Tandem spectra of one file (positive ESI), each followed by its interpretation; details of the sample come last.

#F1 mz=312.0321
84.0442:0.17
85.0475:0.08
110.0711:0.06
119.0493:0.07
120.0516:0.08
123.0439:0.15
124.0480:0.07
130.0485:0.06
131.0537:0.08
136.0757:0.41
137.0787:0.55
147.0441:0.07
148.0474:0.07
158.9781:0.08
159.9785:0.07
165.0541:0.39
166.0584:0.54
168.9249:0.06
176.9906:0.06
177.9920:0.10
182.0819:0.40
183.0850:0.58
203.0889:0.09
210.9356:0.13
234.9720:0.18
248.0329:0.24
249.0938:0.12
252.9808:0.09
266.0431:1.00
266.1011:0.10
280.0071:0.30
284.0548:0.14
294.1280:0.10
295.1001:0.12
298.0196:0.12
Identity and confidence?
Mass differences fit CH4O to 280.0071. Fragments with one fitting formula: 110.0711 C5H8N3+, 84.0442 C4H6NO+. Often a marker: 84.0442 (glutamate or glutamine fragment); isomers are possible. The spectrum may be mixed. Eluted at 230 s. CE 32.

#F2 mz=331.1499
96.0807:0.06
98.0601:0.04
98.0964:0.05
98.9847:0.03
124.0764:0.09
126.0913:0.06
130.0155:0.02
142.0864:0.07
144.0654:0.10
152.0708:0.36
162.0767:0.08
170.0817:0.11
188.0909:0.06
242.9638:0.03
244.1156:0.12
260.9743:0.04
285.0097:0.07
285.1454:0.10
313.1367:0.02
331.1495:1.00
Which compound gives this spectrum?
Tentative composition C14H23N2O7+. Another ion of the same compound would help confirm this. Eluted at 230 s. CE 32.
Peak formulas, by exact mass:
  m/z 96.0807 C6H10N+
  m/z 98.0601 C5H8NO+
  m/z 98.0964 C6H12N+
  m/z 124.0764 C7H10NO+
  m/z 126.0913 C7H12NO+
  m/z 142.0864 C7H12NO2+
  m/z 144.0654 C6H10NO3+
  m/z 152.0708 C8H10NO2+
  m/z 162.0767 C6H12NO4+
  m/z 170.0817 C8H12NO3+
  m/z 285.1454 C13H21N2O5+ loss of CH2O2
  m/z 331.1495 precursor

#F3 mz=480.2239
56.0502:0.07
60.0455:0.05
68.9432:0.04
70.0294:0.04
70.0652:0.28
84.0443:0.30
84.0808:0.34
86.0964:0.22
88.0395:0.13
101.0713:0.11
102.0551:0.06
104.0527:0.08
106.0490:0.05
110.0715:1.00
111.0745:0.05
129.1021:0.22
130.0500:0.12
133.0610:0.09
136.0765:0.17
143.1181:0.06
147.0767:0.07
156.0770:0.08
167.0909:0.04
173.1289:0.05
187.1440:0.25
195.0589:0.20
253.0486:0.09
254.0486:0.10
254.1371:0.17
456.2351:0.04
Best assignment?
Fragments with one fitting formula: 156.0770 C6H10N3O2+, 147.0767 C5H11N2O3+, 143.1181 C7H15N2O+, 130.0500 C5H8NO3+, 129.1021 C6H13N2O+, 110.0715 C5H8N3+, 102.0551 C4H8NO2+, 101.0713 C4H9N2O+, 88.0395 C3H6NO2+, 86.0964 C5H12N+, 84.0808 C5H10N+, 84.0443 C4H6NO+, 70.0652 C4H8N+. Often a marker: 110.0715 (histidine immonium), 86.0964 (leucine or isoleucine immonium), 84.0808 (lysine or pipecolate immonium); isomers are possible. Eluted at 230 s. CE 32.

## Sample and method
Species: Homo sapiens
Instrument: Thermo Q Exactive HF-X Orbitrap
Study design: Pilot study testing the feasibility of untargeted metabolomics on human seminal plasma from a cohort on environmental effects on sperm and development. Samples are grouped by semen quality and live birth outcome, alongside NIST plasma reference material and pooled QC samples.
Material: seminal plasma
Birth outcome: Live birth
Clinical group: low semen quality
Sample metadata: seminal quality: LSQ; chromatography: Reversed phase; Acquity UPLC HSS T3 C18 (100 x 2.1mm, 1.8um)
Title: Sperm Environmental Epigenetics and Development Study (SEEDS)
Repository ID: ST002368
